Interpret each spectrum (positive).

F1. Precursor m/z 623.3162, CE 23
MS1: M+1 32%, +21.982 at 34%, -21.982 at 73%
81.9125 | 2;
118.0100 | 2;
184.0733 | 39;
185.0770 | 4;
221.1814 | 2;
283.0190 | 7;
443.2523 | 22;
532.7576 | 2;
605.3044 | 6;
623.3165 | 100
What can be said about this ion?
Losses from the precursor: H2O to 605.3044, C6H12O6 to 443.2523. Retention 4.8 min.

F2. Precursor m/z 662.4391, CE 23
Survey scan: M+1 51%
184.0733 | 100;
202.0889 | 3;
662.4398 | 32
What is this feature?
Ion C34H65NO9P+, likely [M+H-H2O]+ of C34H66NO10P; structure open. A better scan would help confirm this. Retention 4.8 min.

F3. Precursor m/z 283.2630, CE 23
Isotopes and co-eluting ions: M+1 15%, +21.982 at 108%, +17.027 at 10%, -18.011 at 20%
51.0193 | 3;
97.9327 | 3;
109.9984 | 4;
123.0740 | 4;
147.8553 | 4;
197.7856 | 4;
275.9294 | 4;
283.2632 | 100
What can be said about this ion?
Best ion formula, uncertain: C18H35O2+. Retention 4.8 min.

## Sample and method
Source: Homo sapiens
Mass spectrometer: Thermo Orbitrap Exploris 240
Run details: treatment: HCMV infection (TB40/E-GFP); strain: HFF-hTERT fibroblasts; time: 24 hours post infection; material: cultured fibroblast cells; chromatography: Reversed phase; Phenomenex Kinetex C18 (100 x 2.1mm,2.6um)
Dataset: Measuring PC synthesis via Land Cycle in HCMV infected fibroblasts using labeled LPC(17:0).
